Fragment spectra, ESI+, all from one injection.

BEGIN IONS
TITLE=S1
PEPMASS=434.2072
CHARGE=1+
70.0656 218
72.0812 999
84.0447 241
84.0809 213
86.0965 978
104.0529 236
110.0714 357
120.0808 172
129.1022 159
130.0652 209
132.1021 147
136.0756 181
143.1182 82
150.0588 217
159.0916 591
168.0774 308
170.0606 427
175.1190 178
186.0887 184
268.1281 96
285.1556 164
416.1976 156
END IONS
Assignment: Likely formula C17H31N5O6S ([M+H]+, ion C17H32N5O6S+). A better scan would help confirm this. It comes off at 1.0 min.
Fragment ions: 70.0656 = C4H8N+; 72.0812 = C4H10N+; 84.0447 = C4H6NO+; 84.0809 = C5H10N+; 86.0965 = C5H12N+; 104.0529 = C4H10NS+; 110.0714 = C5H8N3+; 120.0808 = C8H10N+; 130.0652 = C9H8N+; 132.1021 = C6H14NO2+; 136.0756 = C8H10NO+; 143.1182 = C7H15N2O+; 150.0588 = C5H12NO2S+; 159.0916 = C10H11N2+; 168.0774 = C7H10N3O2+; 170.0606 = C11H8NO+; 175.1190 = C6H15N4O2+; 285.1556 = C12H21N4O4+; 416.1976 = C17H30N5O5S+ loss of H2O
Candidates for C17H31N5O6S [M+H]+, with the chance of each: CSCCC(NC(=O)C(CC(N)=O)NC(=O)CNC(=O)C(N)CC(C)C)C(=O)O (in silico): 7%; CCC(C)C(N)C(=O)NCC(=O)NC(CC(N)=O)C(=O)NC(CCSC)C(=O)O (in silico): 3%; none of these: 90%

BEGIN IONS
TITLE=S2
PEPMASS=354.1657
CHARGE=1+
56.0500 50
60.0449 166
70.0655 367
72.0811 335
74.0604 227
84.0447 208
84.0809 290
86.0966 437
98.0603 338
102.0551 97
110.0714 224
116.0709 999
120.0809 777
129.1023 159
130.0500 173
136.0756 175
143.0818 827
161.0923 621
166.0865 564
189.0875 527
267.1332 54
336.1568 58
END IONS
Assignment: Likely Ser-Thr-Phe, CC(O)C(NC(=O)C(N)CO)C(=O)NC(Cc1ccccc1)C(=O)O or a close isomer (C16H23N3O6, [M+H]+). Likely class: Polypeptides. It comes off at 1.1 min.
Fragment ions: 56.0500 = C3H6N+; 60.0449 = C2H6NO+; 70.0655 = C4H8N+; 72.0811 = C4H10N+; 74.0604 = C3H8NO+; 84.0447 = C4H6NO+; 84.0809 = C5H10N+; 86.0966 = C5H12N+; 98.0603 = C5H8NO+; 102.0551 = C4H8NO2+; 110.0714 = C5H8N3+; 116.0709 = C5H10NO2+; 120.0809 = C8H10N+; 130.0500 = C5H8NO3+; 136.0756 = C8H10NO+; 143.0818 = C6H11N2O2+; 161.0923 = C6H13N2O3+; 166.0865 = C9H12NO2+; 189.0875 = C7H13N2O4+; 267.1332 = C13H19N2O4+ loss of C3H5NO2; 336.1568 = C16H22N3O5+ loss of H2O
Candidates for C16H23N3O6 [M+H]+, with the chance of each: Ser-Thr-Phe, CC(O)C(NC(=O)C(N)CO)C(=O)NC(Cc1ccccc1)C(=O)O: 74%; none of these: 26%

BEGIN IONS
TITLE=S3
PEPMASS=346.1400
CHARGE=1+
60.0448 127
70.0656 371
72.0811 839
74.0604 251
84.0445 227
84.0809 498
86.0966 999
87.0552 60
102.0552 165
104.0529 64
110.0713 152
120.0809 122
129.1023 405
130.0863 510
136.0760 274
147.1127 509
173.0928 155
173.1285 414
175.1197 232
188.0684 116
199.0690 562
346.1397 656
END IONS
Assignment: Best ion formula, uncertain: C12H25N3NaO5S+. Another ion of the same compound would help confirm this. It comes off at 1.0 min.
Fragment ions: 60.0448 = C2H6NO+; 70.0656 = C4H8N+; 72.0811 = C4H10N+; 74.0604 = C3H8NO+; 84.0445 = C4H6NO+; 84.0809 = C5H10N+; 86.0966 = C5H12N+; 87.0552 = C3H7N2O+; 102.0552 = C4H8NO2+; 104.0529 = C4H10NS+; 110.0713 = C5H8N3+; 120.0809 = C8H10N+; 130.0863 = C6H12NO2+; 136.0760 = C8H10NO+; 147.1127 = C6H15N2O2+; 173.0928 = C7H13N2O3+; 173.1285 = C8H17N2O2+; 199.0690 = C6H12N2NaO4+; 346.1397 = precursor

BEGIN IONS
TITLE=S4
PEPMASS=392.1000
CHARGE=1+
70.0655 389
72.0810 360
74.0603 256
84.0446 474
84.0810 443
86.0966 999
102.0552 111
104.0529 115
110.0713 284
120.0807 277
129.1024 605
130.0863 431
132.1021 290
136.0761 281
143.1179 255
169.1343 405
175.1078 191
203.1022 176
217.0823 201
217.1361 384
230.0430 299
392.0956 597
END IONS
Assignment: Small ions: 169.1343 C9H17N2O+, 143.1179 C7H15N2O+, 136.0761 C8H10NO+, 132.1021 C6H14NO2+, 130.0863 C6H12NO2+, 120.0807 C8H10N+, 110.0713 C5H8N3+, 102.0552 C4H8NO2+, 86.0966 C5H12N+, 84.0810 C5H10N+, 84.0446 C4H6NO+, 74.0603 C3H8NO+, 72.0810 C4H10N+, 70.0655 C4H8N+. Possible markers: 136.0761 (tyrosine immonium), 120.0807 (phenylalanine immonium), 110.0713 (histidine immonium). No formula scored well. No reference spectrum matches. It comes off at 1.1 min.

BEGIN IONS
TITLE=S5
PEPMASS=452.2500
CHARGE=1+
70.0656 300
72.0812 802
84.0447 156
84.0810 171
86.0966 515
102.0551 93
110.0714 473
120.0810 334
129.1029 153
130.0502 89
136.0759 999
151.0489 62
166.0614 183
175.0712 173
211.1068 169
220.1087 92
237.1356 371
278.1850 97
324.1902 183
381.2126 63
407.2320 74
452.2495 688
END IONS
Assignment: Likely formula C19H35N5O6 ([M+Na]+, ion C19H35N5NaO6+). It comes off at 1.0 min.
Fragment ions: 70.0656 = C4H8N+; 72.0812 = C4H10N+; 84.0447 = C4H6NO+; 84.0810 = C5H10N+; 86.0966 = C5H12N+; 102.0551 = C4H8NO2+; 110.0714 = C5H8N3+; 120.0810 = C8H10N+; 130.0502 = C5H8NO3+; 136.0759 = C8H10NO+; 166.0614 = C7H8N3O2+; 175.0712 = C6H11N2O4+; 211.1068 = C8H13N5O2+•; 220.1087 = C11H14N3O2+; 278.1850 = C13H25N3NaO2+; 324.1902 = C14H27N3NaO4+; 452.2495 = precursor

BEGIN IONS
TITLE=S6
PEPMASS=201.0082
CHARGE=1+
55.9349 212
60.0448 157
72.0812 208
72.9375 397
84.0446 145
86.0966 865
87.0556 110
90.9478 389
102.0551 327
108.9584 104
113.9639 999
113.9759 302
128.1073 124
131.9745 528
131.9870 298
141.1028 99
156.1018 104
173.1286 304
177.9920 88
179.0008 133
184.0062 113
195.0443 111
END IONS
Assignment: Likely inorganic or metal-containing ion. It comes off at 1.1 min.

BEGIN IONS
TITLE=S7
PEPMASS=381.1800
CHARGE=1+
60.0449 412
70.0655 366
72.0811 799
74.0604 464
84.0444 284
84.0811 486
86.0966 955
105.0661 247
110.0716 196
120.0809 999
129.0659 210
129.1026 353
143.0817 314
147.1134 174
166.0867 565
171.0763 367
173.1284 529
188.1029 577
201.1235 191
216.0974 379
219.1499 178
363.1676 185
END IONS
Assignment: Tentative formulas, best first: C22H25N2O4+ (score 0.52, explains 83%); C14H29N4O6S+ (score 0.47, explains 97%). If right, neutral C22H24N2O4, [M+H]+. Under C22H25N2O4+: assigned ions: 219.1499 C13H19N2O+, 201.1235 C9H17N2O3+, 173.1284 C8H17N2O2+, 171.0763 C7H11N2O3+, 166.0867 C9H12NO2+, 147.1134 C6H15N2O2+, 143.0817 C6H11N2O2+, 129.0659 C5H9N2O2+, 120.0809 C8H10N+, 105.0661 C3H9N2O2+, 86.0966 C5H12N+, 84.0811 C5H10N+, 84.0444 C4H6NO+, 74.0604 C3H8NO+, 72.0811 C4H10N+, 70.0655 C4H8N+, 60.0449 C2H6NO+. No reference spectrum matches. It comes off at 1.0 min.

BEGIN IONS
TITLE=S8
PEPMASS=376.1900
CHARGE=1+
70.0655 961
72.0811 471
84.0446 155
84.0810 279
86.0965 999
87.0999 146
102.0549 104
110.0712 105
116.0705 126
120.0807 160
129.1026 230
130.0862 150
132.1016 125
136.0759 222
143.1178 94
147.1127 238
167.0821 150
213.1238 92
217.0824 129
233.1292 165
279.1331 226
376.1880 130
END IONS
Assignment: Small ions: 167.0821 C8H11N2O2+, 147.1127 C6H15N2O2+, 143.1178 C7H15N2O+, 136.0759 C8H10NO+, 130.0862 C6H12NO2+, 120.0807 C8H10N+, 116.0705 C5H10NO2+, 110.0712 C5H8N3+, 102.0549 C4H8NO2+, 86.0965 C5H12N+, 84.0810 C5H10N+, 84.0446 C4H6NO+, 72.0811 C4H10N+, 70.0655 C4H8N+. Possible markers: 136.0759 (tyrosine immonium), 120.0807 (phenylalanine immonium), 86.0965 (leucine or isoleucine immonium). Tentative formulas, best first: C16H30N3O5S+ (score 0.46, explains 91%). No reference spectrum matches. It comes off at 1.0 min.

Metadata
Organism or sample type: Mus musculus
Acquired on: Q Exactive
Extract: methanol-water (1:1)
Method: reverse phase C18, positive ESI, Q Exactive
Material: caecum
Study: ABX 3D Mouse Plates 1-16
